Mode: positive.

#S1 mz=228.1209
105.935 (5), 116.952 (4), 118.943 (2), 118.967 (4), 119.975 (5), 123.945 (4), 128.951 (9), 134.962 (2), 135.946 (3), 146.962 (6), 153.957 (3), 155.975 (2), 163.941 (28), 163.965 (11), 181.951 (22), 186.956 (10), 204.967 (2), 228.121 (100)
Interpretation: Composition C9H19NNaO4+; not identified further. Another ion of the same compound would help confirm this. Eluted at 1.7 min.

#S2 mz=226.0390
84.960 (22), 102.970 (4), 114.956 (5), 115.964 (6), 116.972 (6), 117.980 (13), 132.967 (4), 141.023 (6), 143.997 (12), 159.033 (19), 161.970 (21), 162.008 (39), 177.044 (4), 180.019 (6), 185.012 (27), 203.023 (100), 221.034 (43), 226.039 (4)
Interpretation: Likely calcium adduct ion: CaC8H12NO4+. Eluted at 2.3 min.

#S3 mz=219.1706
83.086 (9, C6H11+ loss of C4H12N2O3), 87.044 (10, C4H7O2+ loss of C6H16N2O), 119.086 (9, C9H11+ loss of CH12N2O3), 128.107 (18, C7H14NO+ loss of C3H9NO2), 131.086 (16), 133.102 (7), 139.075 (33), 156.102 (94, C8H14NO2+ loss of C2H9NO), 159.081 (7), 159.118 (8), 172.954 (9), 173.096 (8), 174.113 (100, C8H16NO3+ loss of C2H7N), 190.952 (8), 191.106 (7), 201.128 (10), 201.164 (7), 219.173 (10)
Interpretation: Likely formula C10H19NO3 ([M+NH4]+, ion C10H23N2O3+). Eluted at 3.1 min.

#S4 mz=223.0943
89.060 (32, C4H9O2+ loss of C6H7NaO2), 107.071 (5, C4H11O3+ loss of C6H5NaO), 107.086 (6, C8H11+ loss of C2H5NaO4), 109.065 (4, C7H9O+ loss of C3H7NaO3), 121.101 (4, C9H13+ loss of CH3NaO4), 135.117 (4), 149.096 (4, C10H13O+ loss of H3NaO3), 159.117 (4), 163.075 (5, C10H11O2+ loss of H5NaO2), 163.112 (4), 176.981 (12), 177.128 (5), 182.115 (9), 199.997 (16), 205.085 (4), 205.123 (5), 205.159 (5), 223.095 (100, C10H16NaO4+ (precursor))
Interpretation: Likely formula C10H16O4 ([M+Na]+, ion C10H16NaO4+). A better scan would help confirm this. Eluted at 3.2 min.

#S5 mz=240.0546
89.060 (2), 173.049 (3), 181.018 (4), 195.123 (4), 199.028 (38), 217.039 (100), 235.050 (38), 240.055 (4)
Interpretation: Reads as metal adduct ion. Eluted at 3.4 min.

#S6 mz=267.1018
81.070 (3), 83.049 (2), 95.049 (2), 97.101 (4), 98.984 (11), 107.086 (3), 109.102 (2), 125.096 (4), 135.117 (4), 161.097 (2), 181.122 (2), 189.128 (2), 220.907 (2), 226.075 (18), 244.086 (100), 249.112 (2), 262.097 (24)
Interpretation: Ion formula probably C17H15O3+. The call may need more than this one scan. Much of the strong signal is not assigned to this ion. Eluted at 4.1 min.

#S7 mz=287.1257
83.086 (11, C6H11+), 89.060 (6, C4H9O2+ loss of C6H15O5P), 98.984 (100, H4O4P+ loss of C10H20O3), 101.096 (14, C6H13O+ loss of C4H11O6P), 116.995 (2), 125.000 (13, C2H6O4P+ loss of C8H18O3), 143.011 (58, C2H8O5P+ loss of C8H16O2), 163.074 (4), 169.027 (2), 187.037 (46, C4H12O6P+ loss of C6H12O), 215.126 (3), 222.900 (4), 240.911 (7), 243.100 (4, C8H20O6P+ loss of C2H4O)
Interpretation: Likely formula C10H23O7P ([M+H]+, ion C10H24O7P+). Class: Organic phosphoric acids and derivatives. Eluted at 4.6 min.
Ranked candidates for C10H23O7P [M+H]+: O=P(OCCO)(OCCO)OCCCCCCO (in silico): 6% | CCCCOCCOP(=O)(OCCO)OCCO (in silico): 5% | not listed: 89%

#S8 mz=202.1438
81.070 (7, C6H9+ loss of C4H11NO3), 93.070 (8, C7H9+ loss of C3H11NO3), 95.086 (5, C7H11+ loss of C3H9NO3), 97.065 (5, C6H9O+ loss of C4H11NO2), 97.101 (6, C7H13+ loss of C3H7NO3), 107.086 (4, C8H11+ loss of C2H9NO3), 111.117 (3), 120.089 (11), 121.101 (32, C9H13+ loss of CH7NO3), 138.044 (3), 138.100 (10), 138.128 (17, C9H16N+ loss of CH2O2 + H2O), 139.112 (20, C9H15O+ loss of CH5NO2), 149.096 (9, C10H13O+ loss of 2 H2O + NH3), 156.138 (12, C9H18NO+ loss of CH2O2), 166.122 (4), 167.107 (5, C10H15O2+ loss of H2O + NH3), 184.133 (100, C10H18NO2+ loss of H2O)
Interpretation: Tentatively 10-amino-10-oxodecanoic acid, NC(=O)CCCCCCCCC(=O)O (C10H19NO3, [M+H]+). Class: Fatty Acyls. Eluted at 5.0 min.
Ranked candidates for C10H19NO3 [M+H]+: 10-amino-10-oxodecanoic acid, NC(=O)CCCCCCCCC(=O)O: 61% | 8-amino-3,6-dimethyl-8-oxooctanoic acid, CC(CCC(C)CC(=O)O)CC(N)=O: 8% | not listed: 31%

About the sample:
Source given for the study: environmental samples
MS platform: Q Exactive
Preparation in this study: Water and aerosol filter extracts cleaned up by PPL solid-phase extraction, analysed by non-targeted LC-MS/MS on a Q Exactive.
Material: aerosol filter extract
Study: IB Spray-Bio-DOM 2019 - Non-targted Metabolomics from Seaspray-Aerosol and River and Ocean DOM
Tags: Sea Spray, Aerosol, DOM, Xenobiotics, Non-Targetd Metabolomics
